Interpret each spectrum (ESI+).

{"spectrum": 1, "selected_ion_mz": 341.1567, "ce": 30, "peaks": [[209.078,100,"C9H14NaO4+ (loss of C6H12O3)"],[341.155,95,"precursor"],[97.065,77,"C6H9O+"],[137.057,65,"C6H10NaO2+"],[123.081,62,"C8H11O+"],[124.108,60],[115.894,58],[111.044,50,"C6H7O2+"]]}
Likely formula C15H26O7 ([M+Na]+, ion C15H26NaO7+). This scan alone may not settle the call. The spectrum may be mixed. Elutes at 6 s.

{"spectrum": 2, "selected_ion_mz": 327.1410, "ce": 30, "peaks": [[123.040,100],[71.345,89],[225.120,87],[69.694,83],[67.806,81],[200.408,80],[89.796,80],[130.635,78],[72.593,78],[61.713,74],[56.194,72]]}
Best ion formula, uncertain: C14H24NaO7+. This ion alone may not settle the call. Much of the strong signal is not assigned to this ion. The spectrum may be mixed. Elutes at 6 s.

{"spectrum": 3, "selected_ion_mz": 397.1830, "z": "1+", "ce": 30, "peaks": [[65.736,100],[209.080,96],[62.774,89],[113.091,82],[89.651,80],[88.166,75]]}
Best ion formula, uncertain: C18H30NaO8+. This ion alone may not settle the call. Much of the strong signal is not assigned to this ion. The spectrum may be mixed. Elutes at 5 s.

{"spectrum": 4, "selected_ion_mz": 364.1965, "z": "1+", "ce": 30, "peaks": [[104.992,100],[113.060,90,"C6H9O2+"],[97.065,73,"C6H9O+"],[99.044,59,"C5H7O2+"],[97.072,40],[304.168,37]]}
Best ion formula, uncertain: C16H30NO8+. This ion alone may not settle the call. The spectrum may be mixed. Elutes at 6 s.

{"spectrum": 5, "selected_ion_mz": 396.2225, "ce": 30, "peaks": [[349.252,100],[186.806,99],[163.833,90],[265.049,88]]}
Best ion formula, uncertain: C17H34NO9+. This scan alone may not settle the call. Much of the strong signal is not assigned to this ion. Elutes at 5 s.

{"spectrum": 6, "selected_ion_mz": 346.1858, "ce": 30, "peaks": [[88.112,100,"C5H14N+"],[113.060,83,"C6H9O2+"],[97.065,73,"C6H9O+"],[111.081,69,"C7H11O+"],[123.081,69,"C8H11O+"],[101.898,66],[74.096,61,"C4H12N+"],[232.002,56]]}
Best ion formula, uncertain: C16H28NO7+. The spectrum may be mixed. Elutes at 6 s.

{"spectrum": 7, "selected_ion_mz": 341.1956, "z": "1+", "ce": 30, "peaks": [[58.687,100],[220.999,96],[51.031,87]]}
Best ion formula, uncertain: C18H29O6+. This scan alone may not settle the call. Much of the strong signal is not assigned to this ion. The spectrum may be mixed. Elutes at 5 s.

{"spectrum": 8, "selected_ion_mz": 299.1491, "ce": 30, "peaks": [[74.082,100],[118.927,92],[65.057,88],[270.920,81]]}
Best ion formula, uncertain: C15H23O6+. This scan alone may not settle the call. Much of the strong signal is not assigned to this ion. The spectrum may be mixed. Elutes at 7 s.

{"spectrum": 9, "selected_ion_mz": 390.2121, "ce": 30, "peaks": [[169.086,100,"C9H13O3+"],[88.112,96],[99.044,55,"C5H7O2+"],[113.060,52,"C6H9O2+"],[254.226,45],[149.024,39,"C8H5O3+"],[214.919,37]]}
Best ion formula, uncertain: C18H32NO8+. This scan alone may not settle the call. The spectrum may be mixed. Elutes at 5 s.

{"spectrum": 10, "selected_ion_mz": 344.2430, "ce": 30, "peaks": [[88.112,100,"C5H14N+"],[123.081,37,"C8H11O+"],[97.540,32],[75.843,31],[70.158,29]]}
Best ion formula, uncertain: C18H34NO5+. The spectrum may be mixed. Elutes at 6 s.

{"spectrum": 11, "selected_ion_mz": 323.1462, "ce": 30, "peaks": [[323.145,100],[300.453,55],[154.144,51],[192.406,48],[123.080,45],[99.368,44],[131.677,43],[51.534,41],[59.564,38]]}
Best ion formula, uncertain: C15H24NaO6+. This ion alone may not settle the call. Much of the strong signal is not assigned to this ion. The spectrum may be mixed. Elutes at 6 s.

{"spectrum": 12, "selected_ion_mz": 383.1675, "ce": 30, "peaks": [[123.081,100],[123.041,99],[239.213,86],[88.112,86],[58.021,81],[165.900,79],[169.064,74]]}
Best ion formula, uncertain: C17H28NaO8+. This ion alone may not settle the call. The spectrum may be mixed. Elutes at 6 s.

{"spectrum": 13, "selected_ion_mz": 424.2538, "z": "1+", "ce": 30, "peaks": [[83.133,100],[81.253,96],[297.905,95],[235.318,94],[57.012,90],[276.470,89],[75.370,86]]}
Best ion formula, uncertain: C19H38NO9+. This ion alone may not settle the call. Much of the strong signal is not assigned to this ion. Elutes at 6 s.

{"spectrum": 14, "selected_ion_mz": 318.2273, "ce": 30, "peaks": [[99.044,100,"C5H7O2+"],[97.064,52,"C6H9O+"],[115.075,43,"C6H11O2+"],[113.060,34,"C6H9O2+"],[157.086,32,"C8H13O3+ (loss of C8H19NO2)"],[101.060,24,"C5H9O2+"],[123.079,24,"C8H11O+ (loss of C8H21NO4)"],[95.086,21,"C7H11+"]]}
Best ion formula, uncertain: C16H32NO5+. The spectrum may be mixed. Elutes at 6 s.

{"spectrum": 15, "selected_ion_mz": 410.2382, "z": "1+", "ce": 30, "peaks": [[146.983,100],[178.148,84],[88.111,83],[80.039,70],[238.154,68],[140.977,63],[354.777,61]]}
Best ion formula, uncertain: C18H36NO9+. This ion alone may not settle the call. Much of the strong signal is not assigned to this ion. Elutes at 6 s.

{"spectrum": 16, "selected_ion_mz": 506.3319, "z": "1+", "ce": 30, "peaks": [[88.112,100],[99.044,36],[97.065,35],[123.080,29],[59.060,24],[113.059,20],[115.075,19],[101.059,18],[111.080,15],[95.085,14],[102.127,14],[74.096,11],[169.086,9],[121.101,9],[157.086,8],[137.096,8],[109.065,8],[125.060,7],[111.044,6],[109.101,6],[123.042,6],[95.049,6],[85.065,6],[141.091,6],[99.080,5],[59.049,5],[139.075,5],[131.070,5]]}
Ranked ion formulas (unconfirmed): C25H48NO9+ 0.76. Assuming C25H48NO9+: assigned ions: 169.086 C9H13O3+, 157.086 C8H13O3+, 141.091 C8H13O2+, 139.075 C8H11O2+, 137.096 C9H13O+, 131.070 C6H11O3+, 125.060 C7H9O2+, 123.080 C8H11O+, 121.101 C9H13+, 115.075 C6H11O2+, 113.059 C6H9O2+, 111.080 C7H11O+, 111.044 C6H7O2+, 109.101 C8H13+, 109.065 C7H9O+, 102.127 C6H16N+, 101.059 C5H9O2+, 99.080 C6H11O+, 99.044 C5H7O2+, 97.065 C6H9O+, 95.085 C7H11+, 95.049 C6H7O+, 88.112 C5H14N+, 85.065 C5H9O+, 74.096 C4H12N+, 59.049 C3H7O+. The spectrum may be mixed. Elutes at 5 s.

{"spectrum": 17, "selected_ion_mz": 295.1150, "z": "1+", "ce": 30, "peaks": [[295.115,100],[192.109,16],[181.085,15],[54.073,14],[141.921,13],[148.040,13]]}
Composition C13H20NaO6+; not identified further. This ion alone may not settle the call. The spectrum may be mixed. Elutes at 6 s.

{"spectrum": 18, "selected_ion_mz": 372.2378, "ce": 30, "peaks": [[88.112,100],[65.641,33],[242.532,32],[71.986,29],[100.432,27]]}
Best ion formula, uncertain: C19H34NO6+. This ion alone may not settle the call. Much of the strong signal is not assigned to this ion. The spectrum may be mixed. Elutes at 7 s.

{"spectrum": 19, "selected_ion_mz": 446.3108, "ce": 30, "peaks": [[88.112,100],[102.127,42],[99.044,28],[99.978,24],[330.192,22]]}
Ranked ion formulas (unconfirmed): C23H44NO7+ 0.66. Assuming C23H44NO7+: fragment formulas: 102.127 C6H16N+, 99.044 C5H7O2+, 88.112 C5H14N+. The spectrum may be mixed. Elutes at 6 s.

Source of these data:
Sample origin: Caenorhabditis elegans
Instrument: Thermo Orbitrap ID-X Tribrid
Time: day 1 adult
Material: whole worms (day 1 adults)
Medium: NGM plates with OP50, 51 mM NaCl
Method: positive mode lipidomics, C18
Genotype: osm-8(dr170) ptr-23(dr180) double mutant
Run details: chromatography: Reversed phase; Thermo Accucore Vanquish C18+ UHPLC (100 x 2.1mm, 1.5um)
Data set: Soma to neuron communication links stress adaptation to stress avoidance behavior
